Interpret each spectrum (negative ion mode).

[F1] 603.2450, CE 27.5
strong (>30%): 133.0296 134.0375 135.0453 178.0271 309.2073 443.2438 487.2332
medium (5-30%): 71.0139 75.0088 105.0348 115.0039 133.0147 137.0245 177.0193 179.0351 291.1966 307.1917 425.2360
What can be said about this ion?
Likely formula C31H40O12 ([M-H]-, ion C31H39O12-). (p = 0.87).
Peaks:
- m/z 71.0139 C3H3O2-
- m/z 75.0088 C2H3O3-
- m/z 105.0348 C7H5O-
- m/z 115.0039 C4H3O4-
- m/z 133.0147 C4H5O5-
- m/z 133.0296 C8H5O2-
- m/z 134.0375 C8H6O2-•
- m/z 135.0453 C8H7O2-
- m/z 137.0245 C7H5O3-
- m/z 177.0193 C9H5O4-
- m/z 178.0271 C9H6O4-•
- m/z 179.0351 C9H7O4-
- m/z 291.1966 C18H27O3-
- m/z 307.1917 C18H27O4-
- m/z 309.2073 C18H29O4-
- m/z 425.2360 C26H33O5-
- m/z 443.2438 C26H35O6-

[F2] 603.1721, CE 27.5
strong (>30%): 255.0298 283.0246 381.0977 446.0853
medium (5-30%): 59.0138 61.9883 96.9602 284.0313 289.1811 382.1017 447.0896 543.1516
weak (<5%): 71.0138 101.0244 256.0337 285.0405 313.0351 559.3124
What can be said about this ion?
Ion formula C29H31O14-; adduct and structure open.

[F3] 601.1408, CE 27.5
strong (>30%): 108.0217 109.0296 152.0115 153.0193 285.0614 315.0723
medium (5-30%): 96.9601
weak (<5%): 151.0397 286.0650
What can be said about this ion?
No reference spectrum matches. Candidate ion formulas, none certain: C19H30N4O16P- 0.08. By mass alone: 109.0296 C6H5O2-.

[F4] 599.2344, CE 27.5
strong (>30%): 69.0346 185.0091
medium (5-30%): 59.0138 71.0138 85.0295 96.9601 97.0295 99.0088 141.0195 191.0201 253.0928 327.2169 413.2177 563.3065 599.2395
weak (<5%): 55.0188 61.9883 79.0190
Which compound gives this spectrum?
Tentative composition C28H39O14-. (p = 0.60).
Peaks:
- m/z 59.0138 C2H3O2-
- m/z 69.0346 C4H5O-
- m/z 71.0138 C3H3O2-
- m/z 85.0295 C4H5O2-
- m/z 97.0295 C5H5O2-
- m/z 99.0088 C4H3O3-
- m/z 141.0195 C6H5O4-
- m/z 185.0091 C7H5O6-
- m/z 191.0201 C6H7O7-
- m/z 253.0928 C9H17O8-
- m/z 599.2395 C28H39O14- precursor

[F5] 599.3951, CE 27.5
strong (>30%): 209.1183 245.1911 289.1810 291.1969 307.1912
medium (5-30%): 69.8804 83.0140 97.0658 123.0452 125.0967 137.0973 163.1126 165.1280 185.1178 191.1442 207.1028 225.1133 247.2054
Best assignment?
Tentative composition C36H55O7-. (p = 0.77).
Peaks:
- m/z 83.0140 C4H3O2-
- m/z 97.0658 C6H9O-
- m/z 123.0452 C7H7O2-
- m/z 125.0967 C8H13O-
- m/z 137.0973 C9H13O-
- m/z 163.1126 C11H15O-
- m/z 191.1442 C13H19O-
- m/z 207.1028 C12H15O3-
- m/z 209.1183 C12H17O3-
- m/z 225.1133 C12H17O4-
- m/z 245.1911 C17H25O-
- m/z 289.1810 C18H25O3-
- m/z 291.1969 C18H27O3-

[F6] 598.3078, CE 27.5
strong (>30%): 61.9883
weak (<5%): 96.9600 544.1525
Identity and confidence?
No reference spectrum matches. Candidate ion formulas, none certain: C39H40N3O3- 0.51.

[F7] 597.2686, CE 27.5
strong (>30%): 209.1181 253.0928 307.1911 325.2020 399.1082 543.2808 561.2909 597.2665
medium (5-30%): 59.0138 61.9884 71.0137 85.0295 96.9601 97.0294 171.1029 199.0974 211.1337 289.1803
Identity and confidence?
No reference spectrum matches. Formula: undetermined. By mass alone: 171.1029 C9H15O3-, 97.0294 C5H5O2-, 85.0295 C4H5O2-, 71.0137 C3H3O2-, 59.0138 C2H3O2-.

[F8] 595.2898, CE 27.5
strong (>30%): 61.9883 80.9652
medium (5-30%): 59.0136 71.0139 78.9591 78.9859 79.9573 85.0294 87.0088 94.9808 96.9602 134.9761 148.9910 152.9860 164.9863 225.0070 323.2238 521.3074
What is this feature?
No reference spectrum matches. Formula: undetermined. By mass alone: 87.0088 C3H3O3-, 85.0294 C4H5O2-, 71.0139 C3H3O2-, 59.0136 C2H3O2-.

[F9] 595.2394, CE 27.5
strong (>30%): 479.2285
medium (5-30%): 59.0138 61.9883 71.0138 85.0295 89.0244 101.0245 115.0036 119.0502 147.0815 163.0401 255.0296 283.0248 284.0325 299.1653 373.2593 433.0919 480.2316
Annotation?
Ion formula C29H39O13-; adduct and structure open.

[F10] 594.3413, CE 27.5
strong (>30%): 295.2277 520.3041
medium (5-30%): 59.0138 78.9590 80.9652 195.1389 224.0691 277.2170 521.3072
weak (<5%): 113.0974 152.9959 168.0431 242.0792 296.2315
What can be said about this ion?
Ion formula C28H53NO10P-; adduct and structure open.

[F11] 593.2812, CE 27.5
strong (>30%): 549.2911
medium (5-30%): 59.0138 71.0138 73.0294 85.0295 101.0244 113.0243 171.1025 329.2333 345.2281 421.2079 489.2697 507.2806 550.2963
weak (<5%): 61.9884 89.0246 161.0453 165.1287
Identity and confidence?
Likely formula C27H46O14 ([M-H]-, ion C27H45O14-).

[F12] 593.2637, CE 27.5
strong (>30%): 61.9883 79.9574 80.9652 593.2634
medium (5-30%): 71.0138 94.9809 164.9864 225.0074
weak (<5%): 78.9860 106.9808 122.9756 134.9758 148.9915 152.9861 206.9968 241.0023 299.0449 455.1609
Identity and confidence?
Ion formula C27H45O12S-; adduct and structure open. (p = 0.97).
Peaks:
- m/z 71.0138 C3H3O2-
- m/z 78.9860 CH3O2S-
- m/z 80.9652 HO3S-
- m/z 94.9809 CH3O3S-
- m/z 134.9758 C3H3O4S-
- m/z 148.9915 C4H5O4S-
- m/z 152.9861 C3H5O5S-
- m/z 164.9864 C4H5O5S-
- m/z 225.0074 C6H9O7S-
- m/z 299.0449 C9H15O9S-
- m/z 593.2634 C27H45O12S- precursor

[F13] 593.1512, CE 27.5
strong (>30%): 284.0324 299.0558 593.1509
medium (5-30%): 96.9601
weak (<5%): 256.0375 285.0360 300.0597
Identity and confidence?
Ion formula C27H29O15-; adduct and structure open.

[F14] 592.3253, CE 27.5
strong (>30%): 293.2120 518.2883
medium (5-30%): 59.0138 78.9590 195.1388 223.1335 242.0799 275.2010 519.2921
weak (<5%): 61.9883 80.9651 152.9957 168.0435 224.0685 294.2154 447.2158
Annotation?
Ion formula C28H51NO10P-; adduct and structure open.

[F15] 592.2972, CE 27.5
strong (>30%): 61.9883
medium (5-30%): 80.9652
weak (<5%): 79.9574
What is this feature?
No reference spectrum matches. Candidate ion formulas, none certain: C28H50NO8S2- 0.32.

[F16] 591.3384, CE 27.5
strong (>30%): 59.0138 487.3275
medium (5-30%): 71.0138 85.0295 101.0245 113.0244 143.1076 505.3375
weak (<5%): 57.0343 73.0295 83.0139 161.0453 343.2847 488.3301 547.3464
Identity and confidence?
Likely formula C29H52O12 ([M-H]-, ion C29H51O12-). (p = 0.90).
Peaks:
- m/z 59.0138 C2H3O2-
- m/z 71.0138 C3H3O2-
- m/z 73.0295 C3H5O2-
- m/z 83.0139 C4H3O2-
- m/z 85.0295 C4H5O2-
- m/z 101.0245 C4H5O3-
- m/z 113.0244 C5H5O3-
- m/z 143.1076 C8H15O2-

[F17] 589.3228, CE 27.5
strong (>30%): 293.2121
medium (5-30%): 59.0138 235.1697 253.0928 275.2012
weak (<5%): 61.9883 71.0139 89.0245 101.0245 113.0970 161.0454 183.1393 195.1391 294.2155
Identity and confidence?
Tentatively the lipid MGMG 19:3;O (C28H48O10, [M+HCOO]-). (p = 0.54).
Peaks:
- m/z 59.0138 C2H3O2-
- m/z 113.0970 C7H13O-
- m/z 253.0928 C9H17O8-
- m/z 293.2121 C18H29O3-

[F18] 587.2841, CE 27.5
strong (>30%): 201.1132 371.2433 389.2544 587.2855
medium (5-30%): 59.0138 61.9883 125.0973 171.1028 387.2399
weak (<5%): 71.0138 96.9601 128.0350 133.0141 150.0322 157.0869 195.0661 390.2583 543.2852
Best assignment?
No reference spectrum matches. Formula: undetermined. By mass alone: 171.1028 C9H15O3-, 125.0973 C8H13O-, 59.0138 C2H3O2-.

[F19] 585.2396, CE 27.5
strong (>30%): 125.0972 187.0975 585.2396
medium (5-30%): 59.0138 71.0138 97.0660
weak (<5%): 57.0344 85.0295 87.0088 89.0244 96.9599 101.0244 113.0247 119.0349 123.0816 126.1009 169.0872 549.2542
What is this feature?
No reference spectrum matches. Formula: undetermined. By mass alone: 125.0972 C8H13O-, 123.0816 C8H11O-, 101.0244 C4H5O3-, 97.0660 C6H9O-, 89.0244 C3H5O3-, 71.0138 C3H3O2-, 59.0138 C2H3O2-.

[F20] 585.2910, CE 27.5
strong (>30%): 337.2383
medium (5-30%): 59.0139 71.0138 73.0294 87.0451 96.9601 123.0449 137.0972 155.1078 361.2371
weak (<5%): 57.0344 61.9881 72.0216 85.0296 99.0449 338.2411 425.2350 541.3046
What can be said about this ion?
Tentative composition C29H45O12-.

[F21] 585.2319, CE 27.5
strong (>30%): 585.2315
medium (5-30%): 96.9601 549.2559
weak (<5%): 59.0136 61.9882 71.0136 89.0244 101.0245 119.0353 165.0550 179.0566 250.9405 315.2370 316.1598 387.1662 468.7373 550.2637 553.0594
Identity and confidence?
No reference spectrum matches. Formula: undetermined. Mass differences fit HCl to 549.2559. By mass alone: 119.0353 C4H7O4-, 101.0245 C4H5O3-, 89.0244 C3H5O3-, 71.0136 C3H3O2-, 59.0136 C2H3O2-.

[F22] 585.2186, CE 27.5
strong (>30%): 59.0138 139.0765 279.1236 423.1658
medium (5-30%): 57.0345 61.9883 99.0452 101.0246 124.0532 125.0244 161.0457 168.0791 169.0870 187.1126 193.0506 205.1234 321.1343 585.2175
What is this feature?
Ion formula C27H37O14-; adduct and structure open. (p = 1.00).
Peaks:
- m/z 57.0345 C3H5O-
- m/z 59.0138 C2H3O2-
- m/z 99.0452 C5H7O2-
- m/z 101.0246 C4H5O3-
- m/z 124.0532 C7H8O2-•
- m/z 125.0244 C6H5O3-
- m/z 139.0765 C8H11O2-
- m/z 161.0457 C6H9O5-
- m/z 168.0791 C9H12O3-•
- m/z 169.0870 C9H13O3-
- m/z 187.1126 C13H15O-
- m/z 193.0506 C10H9O4-
- m/z 205.1234 C13H17O2-
- m/z 321.1343 C17H21O6-
- m/z 585.2175 C27H37O14- precursor

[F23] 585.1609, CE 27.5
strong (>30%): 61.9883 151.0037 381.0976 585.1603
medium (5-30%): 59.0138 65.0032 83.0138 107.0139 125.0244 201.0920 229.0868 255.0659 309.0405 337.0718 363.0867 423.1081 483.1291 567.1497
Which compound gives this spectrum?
Tentative composition C29H29O13-.

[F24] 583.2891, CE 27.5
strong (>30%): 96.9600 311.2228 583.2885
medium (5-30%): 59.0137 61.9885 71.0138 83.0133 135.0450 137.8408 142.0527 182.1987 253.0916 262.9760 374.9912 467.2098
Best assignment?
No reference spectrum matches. Formula: undetermined. By mass alone: 71.0138 C3H3O2-, 59.0137 C2H3O2-.

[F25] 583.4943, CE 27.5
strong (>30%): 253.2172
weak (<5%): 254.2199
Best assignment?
Tentative composition C35H67O6-.
Peaks:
- m/z 253.2172 C16H29O2-

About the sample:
Source given for the study: Boehmeria nivea
Instrument: Q Exactive
Title: Reference metabolome of Boehmeria nivea, several tissues, redundant spectra removed
